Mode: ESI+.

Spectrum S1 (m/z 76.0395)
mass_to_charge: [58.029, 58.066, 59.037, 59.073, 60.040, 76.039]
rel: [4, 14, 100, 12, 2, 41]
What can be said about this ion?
Ion C2H6NO2+, likely [M+H]+ of C2H5NO2; structure open. Confidence 1.00. It comes off at 6.8 min.
Chance of each structure for C2H5NO2 [M+H]+: Acetohydroxamic acid, CC(=O)NO 0.17; aci-nitroethane, CC=[N+]([O-])O 0.14; 1-hydroperoxyethenamine, C=C(N)OO 0.03; something else 0.66
Peak formulas, by exact mass: m/z 58.029 C2H4NO+ (H2O lost); m/z 76.039 C2H6NO2+ precursor

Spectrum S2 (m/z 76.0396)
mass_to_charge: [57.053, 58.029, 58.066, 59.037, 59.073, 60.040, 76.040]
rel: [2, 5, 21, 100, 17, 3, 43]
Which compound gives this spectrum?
Ion C2H6NO2+, likely [M+H]+ of C2H5NO2; structure open. Confidence 1.00. It comes off at 6.3 min.
Chance of each structure for C2H5NO2 [M+H]+: Acetohydroxamic acid, CC(=O)NO 0.29; aci-nitroethane, CC=[N+]([O-])O 0.14; 1-hydroperoxyethenamine, C=C(N)OO 0.03; something else 0.54
Peak formulas, by exact mass: m/z 58.029 C2H4NO+ (H2O lost); m/z 76.040 C2H6NO2+ precursor

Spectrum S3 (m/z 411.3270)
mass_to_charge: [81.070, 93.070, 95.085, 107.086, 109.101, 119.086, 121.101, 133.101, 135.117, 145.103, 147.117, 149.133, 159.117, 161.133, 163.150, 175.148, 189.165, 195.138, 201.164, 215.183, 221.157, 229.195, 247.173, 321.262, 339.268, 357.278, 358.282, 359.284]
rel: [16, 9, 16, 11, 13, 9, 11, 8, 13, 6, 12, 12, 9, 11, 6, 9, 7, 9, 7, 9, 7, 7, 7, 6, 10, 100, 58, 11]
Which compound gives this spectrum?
[M+NH4]+ of C24H40O4; a weak lead is ChenoDeoxyCholic acid, CC(CCC(=O)O)C1CCC2C3C(O)CC4CC(O)CCC4(C)C3CCC12C or something close to it. Likely class: Steroids and steroid derivatives. What was isolated is the M+1 isotope of that ion. Confidence 0.51. It comes off at 5.1 min.

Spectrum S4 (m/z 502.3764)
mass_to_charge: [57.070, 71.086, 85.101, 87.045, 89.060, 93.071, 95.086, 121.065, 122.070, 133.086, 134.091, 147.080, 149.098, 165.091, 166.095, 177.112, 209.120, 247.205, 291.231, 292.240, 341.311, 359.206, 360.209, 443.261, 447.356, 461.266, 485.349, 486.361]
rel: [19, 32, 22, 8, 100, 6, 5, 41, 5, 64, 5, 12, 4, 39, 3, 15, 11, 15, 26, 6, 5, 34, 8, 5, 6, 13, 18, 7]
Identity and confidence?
[M+NH4]+ of C27H48O7; a weak lead is CCCCCCCCCc1ccc(OCCOCCOCCOCCOCCOCCO)cc1 or something close to it. Confidence 0.51. It comes off at 5.5 min.
Chance of each structure for C27H48O7 [M+NH4]+: CCCCCCC(C)(C)c1ccc(OCCOCCOCCOCCOCCOCCO)cc1 0.21; CCCCCCCCCc1ccc(OCCOCCOCCOCCOCCOCCO)cc1 0.14; something else 0.65
Peak formulas, by exact mass: m/z 57.070 C4H9+; m/z 71.086 C5H11+; m/z 85.101 C6H13+; m/z 87.045 C4H7O2+; m/z 93.071 C7H9+; m/z 95.086 C7H11+; m/z 121.065 C8H9O+; m/z 147.080 C10H11O+; m/z 165.091 C10H13O2+; m/z 209.120 C15H15N+•; m/z 247.205 C17H27O+; m/z 359.206 C18H31O7+; m/z 485.349 C27H49O7+ (NH3 lost)

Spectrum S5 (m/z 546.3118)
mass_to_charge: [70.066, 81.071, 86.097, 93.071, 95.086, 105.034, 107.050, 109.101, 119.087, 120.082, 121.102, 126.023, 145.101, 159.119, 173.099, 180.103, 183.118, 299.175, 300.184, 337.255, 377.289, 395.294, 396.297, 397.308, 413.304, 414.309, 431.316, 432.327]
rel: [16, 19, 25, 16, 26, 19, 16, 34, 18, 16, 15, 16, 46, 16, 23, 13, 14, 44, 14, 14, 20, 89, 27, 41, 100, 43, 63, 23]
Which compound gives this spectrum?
Tentative composition C27H48NO8S+. It comes off at 3.7 min.

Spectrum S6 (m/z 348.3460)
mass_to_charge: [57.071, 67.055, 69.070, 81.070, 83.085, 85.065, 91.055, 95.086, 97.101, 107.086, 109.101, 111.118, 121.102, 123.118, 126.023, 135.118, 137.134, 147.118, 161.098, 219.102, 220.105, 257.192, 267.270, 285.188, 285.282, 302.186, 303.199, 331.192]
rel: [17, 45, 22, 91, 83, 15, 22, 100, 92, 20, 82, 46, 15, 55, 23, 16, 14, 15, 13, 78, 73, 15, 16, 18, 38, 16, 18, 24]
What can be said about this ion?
Low-mass fragments fit 111.118 C8H15+, 109.101 C8H13+, 107.086 C8H11+, 97.101 C7H13+, 95.086 C7H11+, 91.055 C7H7+, 85.065 C5H9O+, 83.085 C6H11+, 81.070 C6H9+, 69.070 C5H9+, 67.055 C5H7+, 57.071 C4H9+. Often a marker: 91.055 (benzyl or tropylium); isomers are possible. No confident formula. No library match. It comes off at 4.9 min.

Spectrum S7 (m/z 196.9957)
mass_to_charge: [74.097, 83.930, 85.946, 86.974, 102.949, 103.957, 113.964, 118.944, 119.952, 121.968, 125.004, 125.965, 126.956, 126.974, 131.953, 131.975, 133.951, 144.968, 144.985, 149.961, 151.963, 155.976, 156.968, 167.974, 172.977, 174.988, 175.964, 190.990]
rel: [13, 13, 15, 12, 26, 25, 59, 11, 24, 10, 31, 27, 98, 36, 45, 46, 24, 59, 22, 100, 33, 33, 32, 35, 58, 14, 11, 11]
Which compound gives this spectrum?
No confident formula. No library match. It comes off at 8.2 min.

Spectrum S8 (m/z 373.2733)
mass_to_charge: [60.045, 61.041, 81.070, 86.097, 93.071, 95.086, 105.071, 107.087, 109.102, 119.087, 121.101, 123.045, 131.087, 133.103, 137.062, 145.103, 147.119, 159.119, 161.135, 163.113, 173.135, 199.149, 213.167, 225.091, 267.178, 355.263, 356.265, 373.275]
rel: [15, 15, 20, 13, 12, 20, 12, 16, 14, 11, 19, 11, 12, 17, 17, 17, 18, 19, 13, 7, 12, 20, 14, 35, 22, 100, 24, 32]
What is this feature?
Losses from the precursor: H2O to 355.263. Low-mass fragments fit 163.113 C11H15O+, 121.101 C9H13+, 105.071 C8H9+, 95.086 C7H11+, 93.071 C7H9+, 86.097 C5H12N+, 81.070 C6H9+, 60.045 C2H6NO+. No confident formula. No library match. It comes off at 3.3 min.

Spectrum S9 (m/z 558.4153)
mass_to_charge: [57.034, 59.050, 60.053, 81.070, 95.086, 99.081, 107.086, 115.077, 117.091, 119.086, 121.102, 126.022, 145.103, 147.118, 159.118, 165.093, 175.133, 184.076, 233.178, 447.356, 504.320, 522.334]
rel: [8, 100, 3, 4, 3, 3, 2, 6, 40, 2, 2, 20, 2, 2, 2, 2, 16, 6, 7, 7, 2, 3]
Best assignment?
Low-mass fragments fit 59.050 C3H7O+, 57.034 C3H5O+. No confident formula. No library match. It comes off at 4.3 min.

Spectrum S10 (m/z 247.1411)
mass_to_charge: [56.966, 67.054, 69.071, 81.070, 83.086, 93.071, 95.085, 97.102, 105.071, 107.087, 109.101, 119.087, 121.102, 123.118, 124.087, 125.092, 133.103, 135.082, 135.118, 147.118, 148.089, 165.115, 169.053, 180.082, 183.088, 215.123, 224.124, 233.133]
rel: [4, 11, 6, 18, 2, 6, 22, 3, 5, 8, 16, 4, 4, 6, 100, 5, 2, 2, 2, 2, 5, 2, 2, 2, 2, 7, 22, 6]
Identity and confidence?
Low-mass fragments fit 109.101 C8H13+, 95.085 C7H11+, 93.071 C7H9+, 81.070 C6H9+, 69.071 C5H9+, 67.054 C5H7+. No confident formula. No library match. It comes off at 4.8 min.

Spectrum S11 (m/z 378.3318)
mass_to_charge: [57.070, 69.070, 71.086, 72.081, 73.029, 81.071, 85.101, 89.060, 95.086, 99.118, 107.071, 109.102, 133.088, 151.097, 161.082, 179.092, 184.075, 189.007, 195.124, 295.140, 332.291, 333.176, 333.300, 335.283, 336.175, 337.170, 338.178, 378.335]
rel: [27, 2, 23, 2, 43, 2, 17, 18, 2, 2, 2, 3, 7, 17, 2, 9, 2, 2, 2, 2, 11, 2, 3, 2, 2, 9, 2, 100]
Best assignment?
Tentative composition C22H45NNaO2+. This ion alone may not settle the call. Confidence 0.73. It comes off at 5.7 min.
Peak formulas, by exact mass: m/z 57.070 C4H9+; m/z 69.070 C5H9+; m/z 71.086 C5H11+; m/z 72.081 C4H10N+; m/z 73.029 C3H5O2+; m/z 81.071 C6H9+; m/z 85.101 C6H13+; m/z 95.086 C7H11+; m/z 99.118 C7H15+; m/z 109.102 C8H13+; m/z 332.291 C20H39NNaO+ (C2H6O lost); m/z 378.335 C22H45NNaO2+ precursor

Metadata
Organism or sample type: Mus musculus
Mass spectrometer: Q-Exactive
Study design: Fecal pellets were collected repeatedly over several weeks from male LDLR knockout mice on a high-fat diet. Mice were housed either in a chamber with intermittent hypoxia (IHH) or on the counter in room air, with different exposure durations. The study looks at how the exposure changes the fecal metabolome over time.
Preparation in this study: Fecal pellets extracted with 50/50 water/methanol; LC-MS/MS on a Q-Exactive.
Latitude and longitude as deposited: 32.84 N, 117.26 W
Dose: 8 weeks
Extract: 50/50 water/methanol
Genotype: LDLR knockout
Setting: In chamber
Time: collection 5
Cage: 1
Material: feces
Treatment: intermittent hypoxia (IHH)
Medium: high-fat diet
Title: Mouse Fecal Metabolites
